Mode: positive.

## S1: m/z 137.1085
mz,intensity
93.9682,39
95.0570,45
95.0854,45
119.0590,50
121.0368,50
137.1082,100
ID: Best ion formula, uncertain: C8H13N2+. A better scan would help confirm this. RT = 595 s

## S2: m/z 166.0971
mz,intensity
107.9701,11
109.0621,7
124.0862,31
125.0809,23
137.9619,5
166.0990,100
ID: Best ion formula, uncertain: C8H12N3O+. RT = 596 s

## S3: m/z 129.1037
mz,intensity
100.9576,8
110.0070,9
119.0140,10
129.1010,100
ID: Best ion formula, uncertain: C6H13N2O+. A better scan would help confirm this. RT = 597 s

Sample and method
Organism: Homo sapiens
Instrument: maXis
Preparation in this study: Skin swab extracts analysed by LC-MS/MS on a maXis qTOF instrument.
Run details: material: skin swab extract
Data set: skin swabs
Keywords: skin swabs, lesions
